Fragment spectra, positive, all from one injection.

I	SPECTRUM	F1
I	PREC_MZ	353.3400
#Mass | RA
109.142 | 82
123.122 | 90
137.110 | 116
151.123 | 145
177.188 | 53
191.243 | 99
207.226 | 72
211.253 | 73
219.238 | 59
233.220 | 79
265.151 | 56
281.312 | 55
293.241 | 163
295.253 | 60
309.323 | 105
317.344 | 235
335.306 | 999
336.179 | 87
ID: The ion is C23H45O2+. This scan alone may not settle the call. Much of the strong signal is not assigned to this ion. Elutes at 1644 s.

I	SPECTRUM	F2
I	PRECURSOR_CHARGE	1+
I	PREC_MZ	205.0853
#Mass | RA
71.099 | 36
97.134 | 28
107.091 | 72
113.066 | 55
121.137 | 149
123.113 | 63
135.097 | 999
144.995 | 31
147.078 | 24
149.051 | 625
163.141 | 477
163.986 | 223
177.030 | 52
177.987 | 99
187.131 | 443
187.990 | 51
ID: The ion is C12H13O3+. This scan alone may not settle the call. Much of the strong signal is not assigned to this ion. Elutes at 1689 s.

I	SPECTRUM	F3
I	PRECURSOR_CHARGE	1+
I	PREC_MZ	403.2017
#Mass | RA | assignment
283.263 | 22 | 
291.077 | 254 | C15H16O4P+ (loss of C8H16)
347.140 | 738 | C19H24O4P+ (loss of C4H8)
403.202 | 999 | C23H32O4P+ (precursor)
ID: Ion formula probably C23H32O4P+. Elutes at 1699 s.
Candidates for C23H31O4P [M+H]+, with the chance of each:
- Cc1cc2c(c(C(C)(C)C)c1)OP(=O)(O)Oc1c(cc(C)cc1C(C)(C)C)C2, p=0.16
- not listed, p=0.84

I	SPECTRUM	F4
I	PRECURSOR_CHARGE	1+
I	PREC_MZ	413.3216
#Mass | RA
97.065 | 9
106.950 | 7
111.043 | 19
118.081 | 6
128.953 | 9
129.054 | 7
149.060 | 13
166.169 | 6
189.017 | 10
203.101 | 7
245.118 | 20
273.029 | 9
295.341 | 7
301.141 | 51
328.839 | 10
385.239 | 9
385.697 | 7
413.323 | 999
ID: Ion formula probably C22H46NaO5+. This ion alone may not settle the call. Elutes at 1694 s.

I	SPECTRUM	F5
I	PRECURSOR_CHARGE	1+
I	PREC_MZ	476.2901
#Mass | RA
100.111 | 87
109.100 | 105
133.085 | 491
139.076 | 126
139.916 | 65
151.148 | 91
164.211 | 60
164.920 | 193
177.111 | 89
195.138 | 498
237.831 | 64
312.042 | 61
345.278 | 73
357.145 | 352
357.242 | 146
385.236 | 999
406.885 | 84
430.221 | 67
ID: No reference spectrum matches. Ranked ion formulas (unconfirmed): C27H43NO4P+ (score 0.80, explains 60%). If right, neutral C27H42NO4P, [M+H]+. Assuming C27H43NO4P+: main product ions: 151.148 C11H19+, 109.100 C8H13+, 100.111 C6H14N+. Elutes at 1703 s.

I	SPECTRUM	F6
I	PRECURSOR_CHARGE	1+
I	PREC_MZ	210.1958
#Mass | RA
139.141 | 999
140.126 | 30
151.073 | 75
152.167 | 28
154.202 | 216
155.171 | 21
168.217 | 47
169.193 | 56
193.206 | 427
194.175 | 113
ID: The ion is C12H24N3+. This scan alone may not settle the call. Much of the strong signal is not assigned to this ion. Elutes at 1725 s.

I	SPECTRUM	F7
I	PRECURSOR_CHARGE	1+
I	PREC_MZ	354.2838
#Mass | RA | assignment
95.085 | 22 | 
103.075 | 999 | C5H11O2+
109.101 | 23 | 
119.070 | 61 | C5H11O3+
123.116 | 22 | 
163.132 | 62 | C8H19O3+ (loss of C9H21NO3)
336.290 | 21 | 
336.361 | 116 | 
ID: Ion formula probably C17H40NO6+. Likely class: Organooxygen compounds. Elutes at 1723 s.
Candidates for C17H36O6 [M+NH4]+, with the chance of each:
- CCCCOCCOCCOCOCCOCCOCCCC, p=0.30
- not listed, p=0.70

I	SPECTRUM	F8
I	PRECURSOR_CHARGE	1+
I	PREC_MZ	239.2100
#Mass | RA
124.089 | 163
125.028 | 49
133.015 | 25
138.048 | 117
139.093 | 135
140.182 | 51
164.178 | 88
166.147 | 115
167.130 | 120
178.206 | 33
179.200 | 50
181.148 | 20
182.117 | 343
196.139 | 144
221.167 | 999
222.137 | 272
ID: The ion is C14H27N2O+. This scan alone may not settle the call. Much of the strong signal is not assigned to this ion. Elutes at 1692 s.

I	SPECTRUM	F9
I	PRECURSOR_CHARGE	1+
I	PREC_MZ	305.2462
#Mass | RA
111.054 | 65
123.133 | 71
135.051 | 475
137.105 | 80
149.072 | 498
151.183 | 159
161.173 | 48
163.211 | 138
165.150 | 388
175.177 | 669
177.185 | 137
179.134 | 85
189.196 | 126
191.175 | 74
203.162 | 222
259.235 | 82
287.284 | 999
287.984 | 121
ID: The ion is C20H33O2+. This scan alone may not settle the call. Much of the strong signal is not assigned to this ion. Elutes at 1651 s.

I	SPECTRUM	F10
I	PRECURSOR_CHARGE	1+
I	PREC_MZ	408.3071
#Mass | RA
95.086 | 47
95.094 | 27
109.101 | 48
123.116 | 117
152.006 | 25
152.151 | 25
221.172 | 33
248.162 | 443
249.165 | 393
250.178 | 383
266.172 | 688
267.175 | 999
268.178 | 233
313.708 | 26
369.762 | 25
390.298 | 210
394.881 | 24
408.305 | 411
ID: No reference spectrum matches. No formula scored well. Mass differences fit H2O to 390.298. By mass alone: 123.116 C9H15+. Elutes at 1666 s.

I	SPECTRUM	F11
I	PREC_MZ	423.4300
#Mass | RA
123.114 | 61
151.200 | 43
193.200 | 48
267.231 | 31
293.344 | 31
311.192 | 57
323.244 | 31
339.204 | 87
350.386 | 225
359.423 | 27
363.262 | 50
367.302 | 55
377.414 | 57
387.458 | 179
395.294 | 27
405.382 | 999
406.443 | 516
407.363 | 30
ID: The ion is C27H55N2O+. This scan alone may not settle the call. Much of the strong signal is not assigned to this ion. Elutes at 1641 s.

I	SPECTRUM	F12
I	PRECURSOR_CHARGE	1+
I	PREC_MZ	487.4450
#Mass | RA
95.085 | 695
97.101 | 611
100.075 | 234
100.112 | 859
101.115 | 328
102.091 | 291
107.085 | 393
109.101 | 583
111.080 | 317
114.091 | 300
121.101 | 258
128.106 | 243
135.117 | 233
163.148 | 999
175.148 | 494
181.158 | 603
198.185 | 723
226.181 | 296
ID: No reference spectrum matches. Ranked ion formulas (unconfirmed): C28H59N2O4+ (score 0.61, explains 96%). Assuming C28H59N2O4+: peaks explained: 226.181 C13H24NO2+, 198.185 C12H24NO+, 181.158 C12H21O+, 175.148 C13H19+, 163.148 C12H19+, 135.117 C10H15+, 128.106 C7H14NO+, 121.101 C9H13+, 114.091 C6H12NO+, 111.080 C7H11O+, 109.101 C8H13+, 107.085 C8H11+, 102.091 C5H12NO+, 100.112 C6H14N+, 100.075 C5H10NO+, 97.101 C7H13+, 95.085 C7H11+. Elutes at 1673 s.

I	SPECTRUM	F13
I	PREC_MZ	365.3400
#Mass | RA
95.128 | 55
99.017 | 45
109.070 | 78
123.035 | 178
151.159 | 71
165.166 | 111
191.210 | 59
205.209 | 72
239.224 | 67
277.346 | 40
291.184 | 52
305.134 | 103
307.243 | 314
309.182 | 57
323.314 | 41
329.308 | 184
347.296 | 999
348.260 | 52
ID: The ion is C24H45O2+. This scan alone may not settle the call. Much of the strong signal is not assigned to this ion. Elutes at 1661 s.

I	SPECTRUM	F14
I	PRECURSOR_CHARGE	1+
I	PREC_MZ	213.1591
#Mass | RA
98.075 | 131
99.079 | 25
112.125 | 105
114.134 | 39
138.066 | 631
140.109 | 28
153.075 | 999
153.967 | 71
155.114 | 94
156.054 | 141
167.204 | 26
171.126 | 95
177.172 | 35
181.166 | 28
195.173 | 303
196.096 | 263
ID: The ion is C11H21N2O2+. This scan alone may not settle the call. Much of the strong signal is not assigned to this ion. Elutes at 1719 s.

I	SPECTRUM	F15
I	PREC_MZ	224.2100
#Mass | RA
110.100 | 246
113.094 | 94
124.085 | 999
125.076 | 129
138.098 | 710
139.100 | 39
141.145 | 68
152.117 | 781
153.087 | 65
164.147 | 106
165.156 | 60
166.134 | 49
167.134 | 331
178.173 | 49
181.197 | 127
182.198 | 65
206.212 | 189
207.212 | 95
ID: Ion formula probably C13H26N3+. This scan alone may not settle the call. Much of the strong signal is not assigned to this ion. Elutes at 1658 s.

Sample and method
Sample origin: Homo sapiens
Mass spectrometer: LTQ Orbitrap Velos
Treatment: mock infection
Material: primary human airway epithelial cells
Method: lipidomics, positive mode, LTQ Orbitrap Velos, HSS T3 column
Time: 12 h
Extract: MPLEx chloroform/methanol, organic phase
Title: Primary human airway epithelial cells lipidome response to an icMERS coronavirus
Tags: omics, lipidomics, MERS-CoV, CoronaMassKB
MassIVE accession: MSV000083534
